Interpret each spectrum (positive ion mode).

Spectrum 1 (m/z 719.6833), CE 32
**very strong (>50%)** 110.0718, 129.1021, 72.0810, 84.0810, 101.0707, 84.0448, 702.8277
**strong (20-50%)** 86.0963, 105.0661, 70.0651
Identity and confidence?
Small ions: 129.1021 C6H13N2O+, 110.0718 C5H8N3+, 105.0661 C3H9N2O2+, 101.0707 C4H9N2O+, 86.0963 C5H12N+, 84.0810 C5H10N+, 84.0448 C4H6NO+, 72.0810 C4H10N+, 70.0651 C4H8N+. Possible markers: 110.0718 (histidine immonium), 86.0963 (leucine or isoleucine immonium), 84.0810 (lysine or pipecolate immonium). Eluted at 5.1 min.

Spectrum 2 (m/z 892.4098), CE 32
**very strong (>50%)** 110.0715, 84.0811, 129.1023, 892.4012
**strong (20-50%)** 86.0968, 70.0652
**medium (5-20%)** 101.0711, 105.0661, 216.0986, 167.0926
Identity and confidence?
Small ions: 167.0926 C7H11N4O+, 129.1023 C6H13N2O+, 110.0715 C5H8N3+, 105.0661 C3H9N2O2+, 101.0711 C4H9N2O+, 86.0968 C5H12N+, 84.0811 C5H10N+, 70.0652 C4H8N+. Possible markers: 110.0715 (histidine immonium), 86.0968 (leucine or isoleucine immonium), 84.0811 (lysine or pipecolate immonium). Eluted at 5.3 min.

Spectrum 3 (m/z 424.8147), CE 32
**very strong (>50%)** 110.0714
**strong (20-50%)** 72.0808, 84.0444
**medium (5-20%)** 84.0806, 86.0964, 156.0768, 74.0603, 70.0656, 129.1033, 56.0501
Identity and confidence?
Small ions: 156.0768 C6H10N3O2+, 110.0714 C5H8N3+, 86.0964 C5H12N+, 84.0806 C5H10N+, 84.0444 C4H6NO+, 74.0603 C3H8NO+, 72.0808 C4H10N+, 70.0656 C4H8N+, 56.0501 C3H6N+. Possible markers: 110.0714 (histidine immonium), 86.0964 (leucine or isoleucine immonium), 84.0806 (lysine or pipecolate immonium). The spectrum may be mixed. Eluted at 5.1 min.

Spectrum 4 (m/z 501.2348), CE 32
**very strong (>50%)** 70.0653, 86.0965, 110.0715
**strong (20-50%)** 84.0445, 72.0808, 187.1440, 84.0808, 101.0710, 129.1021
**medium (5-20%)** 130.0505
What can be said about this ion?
Ranked ion formulas (unconfirmed): C25H33N4O7+ (score 0.20, explains 90%). Small ions: 130.0505 C5H8NO3+, 129.1021 C6H13N2O+, 110.0715 C5H8N3+, 101.0710 C4H9N2O+, 86.0965 C5H12N+, 84.0808 C5H10N+, 84.0445 C4H6NO+, 72.0808 C4H10N+, 70.0653 C4H8N+. Possible markers: 110.0715 (histidine immonium), 86.0965 (leucine or isoleucine immonium), 84.0808 (lysine or pipecolate immonium). The spectrum may be mixed. Eluted at 5.3 min.

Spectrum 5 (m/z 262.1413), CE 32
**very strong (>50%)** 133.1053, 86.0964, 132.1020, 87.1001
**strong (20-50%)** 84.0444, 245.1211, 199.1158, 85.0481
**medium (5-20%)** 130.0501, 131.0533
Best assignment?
Small ions: 132.1020 C6H14NO2+, 130.0501 C5H8NO3+, 86.0964 C5H12N+, 84.0444 C4H6NO+. Possible markers: 86.0964 (leucine or isoleucine immonium), 84.0444 (glutamate or glutamine fragment). The spectrum may be mixed. Eluted at 5.3 min.

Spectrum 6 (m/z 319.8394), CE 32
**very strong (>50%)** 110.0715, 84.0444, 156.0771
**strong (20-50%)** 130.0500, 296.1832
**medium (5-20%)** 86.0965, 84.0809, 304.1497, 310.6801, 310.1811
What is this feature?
Small ions: 110.0715 C5H8N3+, 86.0965 C5H12N+, 84.0809 C5H10N+, 84.0444 C4H6NO+. Possible markers: 110.0715 (histidine immonium), 86.0965 (leucine or isoleucine immonium), 84.0809 (lysine or pipecolate immonium). Eluted at 5.3 min.

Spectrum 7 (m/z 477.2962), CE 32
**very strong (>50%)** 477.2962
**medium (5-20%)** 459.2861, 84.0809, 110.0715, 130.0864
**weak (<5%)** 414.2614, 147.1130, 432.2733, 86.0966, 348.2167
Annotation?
Tentative composition C26H41N2O6+. Eluted at 5.1 min.
Fragment ions: 477.2962: precursor | 459.2861: C26H39N2O5+ | 432.2733: C25H38NO5+ | 348.2167: C20H30NO4+ | 147.1130: C6H15N2O2+ | 130.0864: C6H12NO2+ | 86.0966: C5H12N+ | 84.0809: C5H10N+

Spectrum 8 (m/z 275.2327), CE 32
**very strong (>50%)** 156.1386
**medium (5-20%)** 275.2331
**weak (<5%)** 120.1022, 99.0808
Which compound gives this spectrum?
Likely formula C14H31N2O3 ([M]+, ion C14H31N2O3+). Eluted at 5.3 min.
Fragment ions: 275.2331: precursor | 156.1386: C9H18NO+
Possible structures for C14H31N2O3 [M]+ (probability): CCCCCC(=O)NCCC[N+](C)(C)CC(O)CO (in silico) (0.21) | something else (0.79)

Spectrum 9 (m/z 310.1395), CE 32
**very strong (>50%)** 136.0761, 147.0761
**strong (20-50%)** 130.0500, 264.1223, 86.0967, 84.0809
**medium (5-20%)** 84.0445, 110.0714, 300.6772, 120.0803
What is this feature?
[M+H]+ of C14H19N3O5; probably tyrosylglutamine, NC(=O)CCC(NC(=O)C(N)Cc1ccc(O)cc1)C(=O)O or a near isomer. Class: Carboxylic acids and derivatives. The spectrum may be mixed. Eluted at 5.2 min.
Fragment ions: 147.0761: C5H11N2O3+ | 136.0761: C8H10NO+ | 130.0500: C5H8NO3+ | 120.0803: C8H10N+ | 110.0714: C5H8N3+ | 86.0967: C5H12N+ | 84.0809: C5H10N+ | 84.0445: C4H6NO+
Possible structures for C14H19N3O5 [M+H]+ (probability): tyrosylglutamine, NC(=O)CCC(NC(=O)C(N)Cc1ccc(O)cc1)C(=O)O (0.72) | something else (0.28)

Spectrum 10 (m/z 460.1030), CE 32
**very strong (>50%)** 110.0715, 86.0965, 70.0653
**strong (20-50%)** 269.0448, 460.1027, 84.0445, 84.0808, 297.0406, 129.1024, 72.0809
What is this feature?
Ranked ion formulas (unconfirmed): C17H22N3O10S+ (score 0.40, explains 96%). Small ions: 129.1024 C6H13N2O+, 110.0715 C5H8N3+, 86.0965 C5H12N+, 84.0808 C5H10N+, 84.0445 C4H6NO+, 72.0809 C4H10N+, 70.0653 C4H8N+. Possible markers: 110.0715 (histidine immonium), 86.0965 (leucine or isoleucine immonium), 84.0808 (lysine or pipecolate immonium). The spectrum may be mixed. Eluted at 5.3 min.

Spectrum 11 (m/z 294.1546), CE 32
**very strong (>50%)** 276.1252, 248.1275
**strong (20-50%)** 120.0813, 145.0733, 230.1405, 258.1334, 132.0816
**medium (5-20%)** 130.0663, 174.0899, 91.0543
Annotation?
The ion is C12H24NO7+. This scan alone may not settle the call. The spectrum may be mixed. Eluted at 5.0 min.

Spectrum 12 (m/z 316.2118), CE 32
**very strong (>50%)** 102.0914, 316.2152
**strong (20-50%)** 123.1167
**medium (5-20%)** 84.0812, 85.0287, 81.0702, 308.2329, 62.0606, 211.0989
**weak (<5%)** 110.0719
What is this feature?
Ranked ion formulas (unconfirmed): C16H30NO5+ (score 0.80, explains 70%). The first would be C16H29NO5 as [M+H]+. Under C16H30NO5+: assigned ions: 123.1167 C9H15+, 102.0914 C5H12NO+, 85.0287 C4H5O2+, 84.0812 C5H10N+, 81.0702 C6H9+, 62.0606 C2H8NO+. Eluted at 5.3 min.

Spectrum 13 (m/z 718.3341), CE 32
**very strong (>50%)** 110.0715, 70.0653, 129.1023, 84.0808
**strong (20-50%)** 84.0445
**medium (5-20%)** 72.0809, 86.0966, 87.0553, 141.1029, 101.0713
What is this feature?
Small ions: 141.1029 C7H13N2O+, 129.1023 C6H13N2O+, 110.0715 C5H8N3+, 101.0713 C4H9N2O+, 87.0553 C3H7N2O+, 86.0966 C5H12N+, 84.0808 C5H10N+, 84.0445 C4H6NO+, 72.0809 C4H10N+, 70.0653 C4H8N+. Possible markers: 110.0715 (histidine immonium), 86.0966 (leucine or isoleucine immonium), 84.0808 (lysine or pipecolate immonium). The spectrum may be mixed. Eluted at 5.2 min.

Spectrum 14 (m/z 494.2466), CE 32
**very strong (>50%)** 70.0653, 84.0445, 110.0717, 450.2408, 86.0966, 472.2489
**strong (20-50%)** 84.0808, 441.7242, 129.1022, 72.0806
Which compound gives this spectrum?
Small ions: 129.1022 C6H13N2O+, 110.0717 C5H8N3+, 86.0966 C5H12N+, 84.0808 C5H10N+, 84.0445 C4H6NO+, 72.0806 C4H10N+, 70.0653 C4H8N+. Possible markers: 110.0717 (histidine immonium), 86.0966 (leucine or isoleucine immonium), 84.0808 (lysine or pipecolate immonium). The spectrum may be mixed. Eluted at 5.3 min.

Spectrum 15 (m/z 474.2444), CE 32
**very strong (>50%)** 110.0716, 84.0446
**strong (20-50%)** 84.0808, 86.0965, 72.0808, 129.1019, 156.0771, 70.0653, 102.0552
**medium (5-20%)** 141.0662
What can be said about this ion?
Ranked ion formulas (unconfirmed): C21H36N3O9+ (score 0.40, explains 93%). Small ions: 156.0771 C6H10N3O2+, 141.0662 C6H9N2O2+, 110.0716 C5H8N3+, 102.0552 C4H8NO2+, 86.0965 C5H12N+, 84.0808 C5H10N+, 84.0446 C4H6NO+, 72.0808 C4H10N+, 70.0653 C4H8N+. Possible markers: 110.0716 (histidine immonium), 86.0965 (leucine or isoleucine immonium), 84.0808 (lysine or pipecolate immonium). The spectrum may be mixed. Eluted at 5.3 min.

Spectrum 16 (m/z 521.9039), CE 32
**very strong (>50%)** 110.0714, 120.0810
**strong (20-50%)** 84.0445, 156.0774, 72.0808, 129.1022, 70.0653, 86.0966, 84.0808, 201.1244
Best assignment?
Small ions: 129.1022 C6H13N2O+, 120.0810 C8H10N+, 110.0714 C5H8N3+, 86.0966 C5H12N+, 84.0808 C5H10N+, 84.0445 C4H6NO+, 72.0808 C4H10N+, 70.0653 C4H8N+. Possible markers: 120.0810 (phenylalanine immonium), 110.0714 (histidine immonium), 86.0966 (leucine or isoleucine immonium). The spectrum may be mixed. Eluted at 5.2 min.

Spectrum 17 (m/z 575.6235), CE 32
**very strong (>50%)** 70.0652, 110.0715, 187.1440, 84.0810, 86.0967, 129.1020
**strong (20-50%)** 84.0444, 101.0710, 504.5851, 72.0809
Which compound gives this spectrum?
Small ions: 129.1020 C6H13N2O+, 110.0715 C5H8N3+, 101.0710 C4H9N2O+, 86.0967 C5H12N+, 84.0810 C5H10N+, 84.0444 C4H6NO+, 72.0809 C4H10N+, 70.0652 C4H8N+. Possible markers: 110.0715 (histidine immonium), 86.0967 (leucine or isoleucine immonium), 84.0810 (lysine or pipecolate immonium). Eluted at 5.2 min.

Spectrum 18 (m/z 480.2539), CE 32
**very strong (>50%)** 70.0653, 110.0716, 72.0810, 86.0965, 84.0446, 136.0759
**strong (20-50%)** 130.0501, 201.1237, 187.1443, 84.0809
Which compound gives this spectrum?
Small ions: 136.0759 C8H10NO+, 130.0501 C5H8NO3+, 110.0716 C5H8N3+, 86.0965 C5H12N+, 84.0809 C5H10N+, 84.0446 C4H6NO+, 72.0810 C4H10N+, 70.0653 C4H8N+. Possible markers: 136.0759 (tyrosine immonium), 110.0716 (histidine immonium), 86.0965 (leucine or isoleucine immonium). The spectrum may be mixed. Eluted at 5.3 min.

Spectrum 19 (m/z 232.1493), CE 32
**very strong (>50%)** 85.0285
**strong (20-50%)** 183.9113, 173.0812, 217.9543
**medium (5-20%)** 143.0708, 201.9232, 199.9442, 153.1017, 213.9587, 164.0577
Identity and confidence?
No confident match or formula. Eluted at 5.3 min.

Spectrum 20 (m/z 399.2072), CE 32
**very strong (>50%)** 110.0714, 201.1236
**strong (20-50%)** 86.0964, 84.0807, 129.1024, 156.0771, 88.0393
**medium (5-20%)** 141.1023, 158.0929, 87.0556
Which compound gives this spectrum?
Small ions: 158.0929 C6H12N3O2+, 156.0771 C6H10N3O2+, 141.1023 C7H13N2O+, 129.1024 C6H13N2O+, 110.0714 C5H8N3+, 88.0393 C3H6NO2+, 87.0556 C3H7N2O+, 86.0964 C5H12N+, 84.0807 C5H10N+. Possible markers: 110.0714 (histidine immonium), 86.0964 (leucine or isoleucine immonium), 84.0807 (lysine or pipecolate immonium). The spectrum may be mixed. Eluted at 5.3 min.

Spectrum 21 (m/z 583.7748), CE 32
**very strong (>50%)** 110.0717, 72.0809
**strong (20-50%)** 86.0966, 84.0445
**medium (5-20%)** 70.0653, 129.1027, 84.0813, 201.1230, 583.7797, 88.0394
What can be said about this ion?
Small ions: 129.1027 C6H13N2O+, 110.0717 C5H8N3+, 88.0394 C3H6NO2+, 86.0966 C5H12N+, 84.0813 C5H10N+, 84.0445 C4H6NO+, 72.0809 C4H10N+, 70.0653 C4H8N+. Possible markers: 110.0717 (histidine immonium), 86.0966 (leucine or isoleucine immonium), 84.0813 (lysine or pipecolate immonium). Eluted at 5.1 min.

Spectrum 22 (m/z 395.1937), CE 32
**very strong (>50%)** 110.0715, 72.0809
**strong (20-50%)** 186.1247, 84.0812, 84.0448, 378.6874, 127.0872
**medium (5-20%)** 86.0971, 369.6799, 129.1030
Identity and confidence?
Small ions: 127.0872 C6H11N2O+, 110.0715 C5H8N3+, 86.0971 C5H12N+, 84.0812 C5H10N+, 84.0448 C4H6NO+, 72.0809 C4H10N+. Possible markers: 110.0715 (histidine immonium), 86.0971 (leucine or isoleucine immonium), 84.0812 (lysine or pipecolate immonium). Eluted at 5.3 min.

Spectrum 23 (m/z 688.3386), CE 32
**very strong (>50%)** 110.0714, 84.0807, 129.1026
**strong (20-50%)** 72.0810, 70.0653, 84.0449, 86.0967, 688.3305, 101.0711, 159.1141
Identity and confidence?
Ranked ion formulas (unconfirmed): C42H46N3O6+ (score 0.12, explains 81%). Small ions: 129.1026 C6H13N2O+, 110.0714 C5H8N3+, 101.0711 C4H9N2O+, 86.0967 C5H12N+, 84.0807 C5H10N+, 84.0449 C4H6NO+, 72.0810 C4H10N+, 70.0653 C4H8N+. Possible markers: 110.0714 (histidine immonium), 86.0967 (leucine or isoleucine immonium), 84.0807 (lysine or pipecolate immonium). The spectrum may be mixed. Eluted at 5.0 min.

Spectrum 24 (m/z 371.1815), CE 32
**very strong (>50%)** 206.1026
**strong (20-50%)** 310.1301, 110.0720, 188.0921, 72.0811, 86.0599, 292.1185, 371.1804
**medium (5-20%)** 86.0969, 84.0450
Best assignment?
Small ions: 86.0969 C5H12N+, 86.0599 C4H8NO+, 84.0450 C4H6NO+, 72.0811 C4H10N+. Possible markers: 86.0969 (leucine or isoleucine immonium). Eluted at 5.1 min.

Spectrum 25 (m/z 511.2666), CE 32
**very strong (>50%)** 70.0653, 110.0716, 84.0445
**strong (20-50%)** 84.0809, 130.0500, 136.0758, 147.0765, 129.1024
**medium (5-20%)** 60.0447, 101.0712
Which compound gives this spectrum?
Small ions: 147.0765 C5H11N2O3+, 136.0758 C8H10NO+, 130.0500 C5H8NO3+, 129.1024 C6H13N2O+, 110.0716 C5H8N3+, 101.0712 C4H9N2O+, 84.0809 C5H10N+, 84.0445 C4H6NO+, 70.0653 C4H8N+, 60.0447 C2H6NO+. Possible markers: 136.0758 (tyrosine immonium), 110.0716 (histidine immonium), 84.0809 (lysine or pipecolate immonium). The spectrum may be mixed. Eluted at 5.3 min.

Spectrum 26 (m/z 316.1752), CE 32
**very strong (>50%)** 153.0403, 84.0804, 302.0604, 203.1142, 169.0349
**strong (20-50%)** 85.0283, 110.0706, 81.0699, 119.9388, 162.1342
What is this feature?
The ion is C15H26NO6+. This scan alone may not settle the call. Eluted at 5.3 min.

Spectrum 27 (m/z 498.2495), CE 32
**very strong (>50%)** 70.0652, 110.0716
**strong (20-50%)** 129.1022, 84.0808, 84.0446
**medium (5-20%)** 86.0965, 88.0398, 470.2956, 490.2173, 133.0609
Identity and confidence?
Small ions: 129.1022 C6H13N2O+, 110.0716 C5H8N3+, 88.0398 C3H6NO2+, 86.0965 C5H12N+, 84.0808 C5H10N+, 84.0446 C4H6NO+, 70.0652 C4H8N+. Possible markers: 110.0716 (histidine immonium), 86.0965 (leucine or isoleucine immonium), 84.0808 (lysine or pipecolate immonium). The spectrum may be mixed. Eluted at 5.2 min.

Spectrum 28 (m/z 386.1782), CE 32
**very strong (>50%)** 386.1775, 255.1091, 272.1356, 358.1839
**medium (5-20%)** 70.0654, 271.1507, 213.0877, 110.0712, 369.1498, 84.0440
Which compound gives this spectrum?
Tentative composition C14H24N7O6+. Eluted at 5.2 min.
Fragment ions: 386.1775: precursor | 358.1839: C13H24N7O5+ | 272.1356: C10H18N5O4+ | 271.1507: C10H19N6O3+ | 255.1091: C10H15N4O4+ | 213.0877: C9H13N2O4+ | 110.0712: C5H8N3+ | 84.0440: C4H6NO+ | 70.0654: C4H8N+

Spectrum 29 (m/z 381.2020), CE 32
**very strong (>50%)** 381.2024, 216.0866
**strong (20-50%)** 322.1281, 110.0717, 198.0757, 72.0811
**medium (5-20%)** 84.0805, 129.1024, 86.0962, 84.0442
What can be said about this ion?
Neutral losses: C3H9N to 322.1281. Small ions: 129.1024 C6H13N2O+, 110.0717 C5H8N3+, 86.0962 C5H12N+, 84.0805 C5H10N+, 84.0442 C4H6NO+, 72.0811 C4H10N+. Possible markers: 110.0717 (histidine immonium), 86.0962 (leucine or isoleucine immonium), 84.0805 (lysine or pipecolate immonium). Eluted at 5.1 min.

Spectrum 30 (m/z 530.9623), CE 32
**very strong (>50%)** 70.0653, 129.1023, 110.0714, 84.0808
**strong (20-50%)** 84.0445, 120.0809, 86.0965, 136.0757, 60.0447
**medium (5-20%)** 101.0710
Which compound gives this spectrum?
Small ions: 136.0757 C8H10NO+, 129.1023 C6H13N2O+, 120.0809 C8H10N+, 110.0714 C5H8N3+, 101.0710 C4H9N2O+, 86.0965 C5H12N+, 84.0808 C5H10N+, 84.0445 C4H6NO+, 70.0653 C4H8N+, 60.0447 C2H6NO+. Possible markers: 136.0757 (tyrosine immonium), 120.0809 (phenylalanine immonium), 110.0714 (histidine immonium). The spectrum may be mixed. Eluted at 5.3 min.

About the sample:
Organism or sample type: Homo sapiens
Instrument: Thermo Q Exactive HF-X Orbitrap
Preparation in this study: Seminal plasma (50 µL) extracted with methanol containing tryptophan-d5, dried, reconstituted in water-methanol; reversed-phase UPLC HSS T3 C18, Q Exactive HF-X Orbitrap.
Sample: clinical group: low semen quality; birth outcome: Not-live birth; material: seminal plasma; seminal quality: LSQ
Data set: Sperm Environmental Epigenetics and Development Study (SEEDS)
